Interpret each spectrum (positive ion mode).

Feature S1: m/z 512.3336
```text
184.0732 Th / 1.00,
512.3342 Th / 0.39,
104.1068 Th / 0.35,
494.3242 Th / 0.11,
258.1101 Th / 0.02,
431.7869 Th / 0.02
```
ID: Tentatively the lipid LPC 16:0;O (C24H50NO8P, [M+H]+). tR 214 s.
Peak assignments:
- 104.1068: C5H14NO+
- 184.0732: C5H15NO4P+
- 494.3242: C24H49NO7P+
- 512.3342: C24H51NO8P+ precursor

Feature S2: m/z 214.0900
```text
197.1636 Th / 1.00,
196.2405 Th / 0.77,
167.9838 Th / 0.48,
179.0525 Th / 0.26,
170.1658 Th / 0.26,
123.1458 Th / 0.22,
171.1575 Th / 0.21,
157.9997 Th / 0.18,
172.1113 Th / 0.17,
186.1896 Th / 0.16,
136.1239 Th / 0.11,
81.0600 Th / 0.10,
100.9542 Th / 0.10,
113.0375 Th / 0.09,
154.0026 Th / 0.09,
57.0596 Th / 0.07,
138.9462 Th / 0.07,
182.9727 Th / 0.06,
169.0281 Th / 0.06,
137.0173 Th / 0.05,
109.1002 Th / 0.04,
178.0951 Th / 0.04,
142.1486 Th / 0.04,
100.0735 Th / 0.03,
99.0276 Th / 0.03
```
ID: Neutral losses: H2O + NH3 to 179.0525. tR 137 s.

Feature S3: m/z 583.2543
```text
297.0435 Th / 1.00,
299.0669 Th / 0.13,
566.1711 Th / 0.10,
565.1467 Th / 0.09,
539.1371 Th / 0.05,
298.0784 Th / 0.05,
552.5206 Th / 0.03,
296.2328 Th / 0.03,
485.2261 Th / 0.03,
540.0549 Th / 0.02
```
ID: Best ion formula, uncertain: C33H35N4O6+. This scan alone may not settle the call. tR 157 s.
Peak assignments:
- 299.0669: C15H11N2O5+

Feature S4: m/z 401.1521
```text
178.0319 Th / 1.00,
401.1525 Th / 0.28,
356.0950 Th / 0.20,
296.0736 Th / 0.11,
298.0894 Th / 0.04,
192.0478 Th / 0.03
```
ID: [M+H]+ of C21H24N2O4S; best candidate, uncertain: CC(=O)OC1C(=O)N(CCN(C)C)c2ccccc2SC1c1ccc(O)cc1. Class: Benzothiazepines. tR 185 s.
Chance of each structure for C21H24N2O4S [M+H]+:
- 0.55 CC(=O)OC1C(=O)N(CCN(C)C)c2ccccc2SC1c1ccc(O)cc1
- 0.13 N-Desmethyl Diltiazem, CNCCN1C(=O)C(OC(C)=O)C(c2ccc(OC)cc2)Sc2ccccc21
- 0.32 other
Peak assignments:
- 178.0319: C9H8NOS+
- 296.0736: C17H14NO2S+
- 298.0894: C17H16NO2S+
- 356.0950: C19H18NO4S+
- 401.1525: C21H25N2O4S+ precursor

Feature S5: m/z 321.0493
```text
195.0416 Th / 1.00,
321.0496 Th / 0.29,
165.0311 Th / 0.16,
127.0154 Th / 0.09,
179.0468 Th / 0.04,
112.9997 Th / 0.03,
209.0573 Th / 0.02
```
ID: Candidate ion formulas, none certain: C8H19O9P2+, score 0.69; C14H15ClNaO5+, score 0.08. Top candidate: [M+H]+ of C8H18O9P2. Under C8H19O9P2+: assigned ions: 195.0416 C6H12O5P+, 165.0311 C5H10O4P+, 127.0154 C2H8O4P+. tR 140 s.

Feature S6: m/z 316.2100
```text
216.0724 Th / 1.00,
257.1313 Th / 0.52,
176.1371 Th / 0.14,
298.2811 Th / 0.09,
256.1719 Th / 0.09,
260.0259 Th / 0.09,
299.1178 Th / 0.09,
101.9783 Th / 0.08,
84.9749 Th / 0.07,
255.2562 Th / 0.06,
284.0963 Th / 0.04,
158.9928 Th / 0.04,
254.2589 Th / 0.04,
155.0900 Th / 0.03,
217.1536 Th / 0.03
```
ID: Best ion formula, uncertain: C16H30NO5+. This scan alone may not settle the call. Some main peaks are unassigned, so the spectrum may be mixed. tR 193 s.

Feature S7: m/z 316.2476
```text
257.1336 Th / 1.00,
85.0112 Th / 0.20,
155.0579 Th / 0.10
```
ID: Best ion formula, uncertain: C17H34NO4+. Some main peaks are unassigned, so the spectrum may be mixed. tR 202 s.

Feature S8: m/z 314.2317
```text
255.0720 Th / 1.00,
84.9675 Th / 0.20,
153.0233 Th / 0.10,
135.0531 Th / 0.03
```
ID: Best ion formula, uncertain: C17H32NO4+. This scan alone may not settle the call. Some main peaks are unassigned, so the spectrum may be mixed. tR 188 s.

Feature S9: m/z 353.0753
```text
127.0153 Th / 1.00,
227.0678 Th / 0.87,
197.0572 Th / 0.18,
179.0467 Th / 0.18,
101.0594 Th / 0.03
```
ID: C9H23O10P2+; most likely C9H22O10P2 as [M+H]+. No structure assigned. tR 144 s.
Chance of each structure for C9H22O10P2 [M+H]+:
- 0.18 COP(=O)(OC)OCC(CO)(CO)COP(=O)(OC)OC (in silico)
- 0.82 other
Peak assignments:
- 127.0153: C2H8O4P+
- 179.0467: C6H12O4P+
- 197.0572: C6H14O5P+
- 227.0678: C7H16O6P+

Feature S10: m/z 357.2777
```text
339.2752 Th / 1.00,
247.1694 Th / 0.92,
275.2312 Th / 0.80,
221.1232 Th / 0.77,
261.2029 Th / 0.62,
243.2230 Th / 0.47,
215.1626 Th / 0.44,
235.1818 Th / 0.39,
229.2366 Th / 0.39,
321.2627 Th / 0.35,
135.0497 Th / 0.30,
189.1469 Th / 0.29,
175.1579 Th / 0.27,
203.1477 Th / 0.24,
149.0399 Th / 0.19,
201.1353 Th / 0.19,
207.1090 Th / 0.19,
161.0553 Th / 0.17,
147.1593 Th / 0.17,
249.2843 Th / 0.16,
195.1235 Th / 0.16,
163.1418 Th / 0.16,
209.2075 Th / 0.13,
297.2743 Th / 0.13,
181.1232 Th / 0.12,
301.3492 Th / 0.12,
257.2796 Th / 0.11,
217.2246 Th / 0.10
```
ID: Best ion formula, uncertain: C24H37O2+. Some main peaks are unassigned, so the spectrum may be mixed. tR 228 s.

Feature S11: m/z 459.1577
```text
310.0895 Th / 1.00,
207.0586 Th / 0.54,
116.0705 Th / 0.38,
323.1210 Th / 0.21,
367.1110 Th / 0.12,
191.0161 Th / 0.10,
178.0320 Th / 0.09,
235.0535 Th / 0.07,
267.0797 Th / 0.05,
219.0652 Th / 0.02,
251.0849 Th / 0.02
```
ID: C23H27N2O6S+; most likely C23H26N2O6S as [M+H]+. No structure assigned. tR 205 s.
Chance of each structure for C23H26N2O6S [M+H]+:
- 0.22 COC(=O)N(C)CCN1C(=O)C(OC(C)=O)C(c2ccc(OC)cc2)Sc2ccccc21 (in silico)
- 0.78 other
Peak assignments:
- 116.0705: C5H10NO2+
- 178.0320: C9H8NOS+
- 191.0161: C10H7O2S+
- 207.0586: C10H11N2OS+
- 310.0895: C18H16NO2S+
- 323.1210: C19H19N2OS+
- 367.1110: C20H19N2O3S+

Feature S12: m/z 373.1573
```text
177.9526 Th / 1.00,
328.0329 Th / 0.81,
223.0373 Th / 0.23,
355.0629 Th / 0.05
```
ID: The ion is C20H25N2O3S+. This scan alone may not settle the call. Some main peaks are unassigned, so the spectrum may be mixed. tR 209 s.

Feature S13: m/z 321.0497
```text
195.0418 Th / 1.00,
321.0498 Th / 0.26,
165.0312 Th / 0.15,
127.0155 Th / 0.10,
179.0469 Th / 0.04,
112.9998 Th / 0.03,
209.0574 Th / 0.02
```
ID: Candidate ion formulas, none certain: C8H19O9P2+, score 0.28. tR 161 s.

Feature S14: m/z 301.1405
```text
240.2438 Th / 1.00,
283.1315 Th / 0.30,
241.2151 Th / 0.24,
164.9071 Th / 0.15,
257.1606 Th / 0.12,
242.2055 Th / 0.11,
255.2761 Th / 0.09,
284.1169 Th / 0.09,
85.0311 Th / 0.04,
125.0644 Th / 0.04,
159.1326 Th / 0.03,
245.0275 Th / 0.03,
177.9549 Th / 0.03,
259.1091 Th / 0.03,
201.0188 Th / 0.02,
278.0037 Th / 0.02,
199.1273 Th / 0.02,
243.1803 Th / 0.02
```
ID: The ion is C16H22NaO4+. Another ion of the same compound would help confirm this. tR 172 s.

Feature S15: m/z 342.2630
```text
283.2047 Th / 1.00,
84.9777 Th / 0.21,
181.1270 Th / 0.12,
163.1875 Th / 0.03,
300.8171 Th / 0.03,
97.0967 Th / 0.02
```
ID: Best ion formula, uncertain: C19H36NO4+. This scan alone may not settle the call. Some main peaks are unassigned, so the spectrum may be mixed. tR 233 s.

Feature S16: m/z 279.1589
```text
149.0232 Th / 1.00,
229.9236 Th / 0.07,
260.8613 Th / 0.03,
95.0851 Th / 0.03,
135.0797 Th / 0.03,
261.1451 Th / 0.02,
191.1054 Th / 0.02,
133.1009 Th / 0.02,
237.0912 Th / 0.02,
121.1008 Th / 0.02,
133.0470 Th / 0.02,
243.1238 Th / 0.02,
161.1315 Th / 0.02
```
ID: C16H23O4+; most likely C16H22O4 as [M+H]+. No structure assigned. Class: Benzene and substituted derivatives. tR 172 s.
Chance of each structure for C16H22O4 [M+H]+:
- 0.13 Dibutyl phthalate, CCCCOC(=O)c1ccccc1C(=O)OCCCC
- 0.06 Diisobutyl phthalate, CC(C)COC(=O)c1ccccc1C(=O)OCC(C)C
- 0.05 Octyl hydrogen phthalate, CCCCCCCCOC(=O)c1ccccc1C(=O)O
- 0.76 other
Peak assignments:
- 149.0232: C8H5O3+

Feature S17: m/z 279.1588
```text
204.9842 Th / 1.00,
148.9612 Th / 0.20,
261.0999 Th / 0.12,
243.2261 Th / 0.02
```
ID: The ion is C16H23O4+. This scan alone may not settle the call. Some main peaks are unassigned, so the spectrum may be mixed. tR 136 s.

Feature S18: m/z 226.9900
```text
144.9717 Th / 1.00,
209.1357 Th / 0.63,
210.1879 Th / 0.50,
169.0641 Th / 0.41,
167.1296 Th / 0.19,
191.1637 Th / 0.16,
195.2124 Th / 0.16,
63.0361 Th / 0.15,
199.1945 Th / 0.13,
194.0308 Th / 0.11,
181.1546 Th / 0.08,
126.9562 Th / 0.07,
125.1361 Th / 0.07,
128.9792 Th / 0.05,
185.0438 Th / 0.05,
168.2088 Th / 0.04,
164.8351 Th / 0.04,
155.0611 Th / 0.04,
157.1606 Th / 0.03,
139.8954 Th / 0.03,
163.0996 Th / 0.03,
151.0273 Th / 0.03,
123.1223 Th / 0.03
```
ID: Reads as inorganic or metal-containing ion. This scan alone may not settle the call. tR 170 s.

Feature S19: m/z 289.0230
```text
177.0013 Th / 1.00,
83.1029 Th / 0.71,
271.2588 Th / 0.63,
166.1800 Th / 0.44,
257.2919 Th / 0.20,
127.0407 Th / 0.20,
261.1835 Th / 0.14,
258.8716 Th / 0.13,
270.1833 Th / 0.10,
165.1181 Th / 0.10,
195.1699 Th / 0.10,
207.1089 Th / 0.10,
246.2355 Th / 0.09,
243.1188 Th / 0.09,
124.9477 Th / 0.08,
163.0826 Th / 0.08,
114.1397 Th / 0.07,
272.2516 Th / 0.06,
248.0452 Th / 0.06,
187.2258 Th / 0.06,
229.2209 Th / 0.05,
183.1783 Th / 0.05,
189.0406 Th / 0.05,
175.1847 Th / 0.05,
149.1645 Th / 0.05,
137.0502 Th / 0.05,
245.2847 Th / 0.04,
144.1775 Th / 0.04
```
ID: The ion is C7H15O8P2+. This scan alone may not settle the call. Some main peaks are unassigned, so the spectrum may be mixed. tR 144 s.

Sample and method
Species: Homo sapiens
Mass spectrometer: LTQ Velos ETD
Method: LC-MS/MS lipidomics positive mode
Clinical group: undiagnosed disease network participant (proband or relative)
Material: blood plasma
Dataset: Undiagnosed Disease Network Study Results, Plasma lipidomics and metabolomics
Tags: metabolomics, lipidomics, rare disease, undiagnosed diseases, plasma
